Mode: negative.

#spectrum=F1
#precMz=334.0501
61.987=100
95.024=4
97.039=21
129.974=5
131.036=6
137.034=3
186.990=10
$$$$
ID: Composition C14H12N3O5S-; not identified further.

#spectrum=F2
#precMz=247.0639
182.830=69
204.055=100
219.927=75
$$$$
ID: Composition C13H12ClN2O-; not identified further. This scan alone may not settle the call. Some main peaks are unassigned, so the spectrum may be mixed.

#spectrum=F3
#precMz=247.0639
55.950=9
80.944=8
150.953=9
177.875=9
192.182=10
204.058=100 C12H11ClN-
221.269=15
$$$$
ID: [M-H]- of C13H13ClN2O; best candidate, uncertain: Selisistat, NC(=O)C1CCCc2c1[nH]c1ccc(Cl)cc21. This scan alone may not settle the call.
Chance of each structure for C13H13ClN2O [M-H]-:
Selisistat, NC(=O)C1CCCc2c1[nH]c1ccc(Cl)cc21 0.56
something else 0.44

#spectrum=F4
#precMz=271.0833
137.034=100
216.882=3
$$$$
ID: Composition C13H11N4O3-; not identified further.

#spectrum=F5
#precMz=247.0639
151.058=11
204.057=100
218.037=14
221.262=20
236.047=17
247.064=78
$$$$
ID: Tentative composition C13H12ClN2O-. This scan alone may not settle the call.

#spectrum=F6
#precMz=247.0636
87.976=8
94.924=9
204.058=100 C12H11ClN-
217.149=19
236.048=14
238.277=10
247.064=69 C13H12ClN2O- (precursor)
$$$$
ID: [M-H]- of C13H13ClN2O; best candidate, uncertain: Selisistat, NC(=O)C1CCCc2c1[nH]c1ccc(Cl)cc21.
Chance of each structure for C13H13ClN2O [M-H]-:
Selisistat, NC(=O)C1CCCc2c1[nH]c1ccc(Cl)cc21 0.66
something else 0.34

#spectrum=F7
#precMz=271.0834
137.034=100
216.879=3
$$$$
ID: Composition C13H11N4O3-; not identified further. This scan alone may not settle the call.

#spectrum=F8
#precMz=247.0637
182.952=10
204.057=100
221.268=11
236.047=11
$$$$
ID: Composition C13H12ClN2O-; not identified further. This scan alone may not settle the call.

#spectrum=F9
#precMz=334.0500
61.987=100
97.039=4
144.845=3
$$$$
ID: Composition C14H12N3O5S-; not identified further. This scan alone may not settle the call.

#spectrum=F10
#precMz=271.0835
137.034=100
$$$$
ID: Composition C13H11N4O3-; not identified further.

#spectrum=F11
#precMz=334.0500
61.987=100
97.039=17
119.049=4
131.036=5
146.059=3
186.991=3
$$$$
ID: Composition C14H12N3O5S-; not identified further.

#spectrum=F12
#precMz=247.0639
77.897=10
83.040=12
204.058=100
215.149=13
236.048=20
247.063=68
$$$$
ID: [M-H]- of C13H13ClN2O; best candidate, uncertain: Selisistat, NC(=O)C1CCCc2c1[nH]c1ccc(Cl)cc21.

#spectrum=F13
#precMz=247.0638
64.953=13
141.098=17
150.952=18
204.058=100 C12H11ClN-
221.267=20
236.046=19
$$$$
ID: [M-H]- of C13H13ClN2O; best candidate, uncertain: Selisistat, NC(=O)C1CCCc2c1[nH]c1ccc(Cl)cc21. This scan alone may not settle the call.
Chance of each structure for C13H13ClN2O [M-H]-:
Selisistat, NC(=O)C1CCCc2c1[nH]c1ccc(Cl)cc21 0.56
something else 0.44

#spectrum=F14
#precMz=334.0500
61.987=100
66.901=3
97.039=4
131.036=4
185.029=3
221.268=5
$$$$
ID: Composition C14H12N3O5S-; not identified further.

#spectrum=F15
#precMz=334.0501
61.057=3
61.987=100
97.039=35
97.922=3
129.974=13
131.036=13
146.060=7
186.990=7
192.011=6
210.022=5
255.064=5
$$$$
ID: Composition C14H12N3O5S-; not identified further.

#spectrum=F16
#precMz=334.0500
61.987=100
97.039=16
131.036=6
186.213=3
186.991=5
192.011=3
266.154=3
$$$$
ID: Composition C14H12N3O5S-; not identified further.

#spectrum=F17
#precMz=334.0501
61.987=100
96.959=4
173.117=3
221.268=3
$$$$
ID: Reads as inorganic or metal-containing ion.

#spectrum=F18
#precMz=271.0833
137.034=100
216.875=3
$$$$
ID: Composition C13H11N4O3-; not identified further. This scan alone may not settle the call.

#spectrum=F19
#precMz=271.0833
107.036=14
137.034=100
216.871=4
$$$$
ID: Composition C13H11N4O3-; not identified further.

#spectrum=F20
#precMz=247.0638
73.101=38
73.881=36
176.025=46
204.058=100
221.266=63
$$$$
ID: [M-H]- of C13H13ClN2O; best candidate, uncertain: Selisistat, NC(=O)C1CCCc2c1[nH]c1ccc(Cl)cc21. Some main peaks are unassigned, so the spectrum may be mixed.

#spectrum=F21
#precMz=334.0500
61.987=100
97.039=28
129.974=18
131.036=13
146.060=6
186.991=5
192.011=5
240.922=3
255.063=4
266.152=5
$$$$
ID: Composition C14H12N3O5S-; not identified further.

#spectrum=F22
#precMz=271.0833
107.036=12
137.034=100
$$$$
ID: Composition C13H11N4O3-; not identified further.

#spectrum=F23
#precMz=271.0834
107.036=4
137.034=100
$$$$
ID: Composition C13H11N4O3-; not identified further.

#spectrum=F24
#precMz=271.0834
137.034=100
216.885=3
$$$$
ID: Composition C13H11N4O3-; not identified further.

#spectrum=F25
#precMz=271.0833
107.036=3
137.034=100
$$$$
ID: Composition C13H11N4O3-; not identified further.
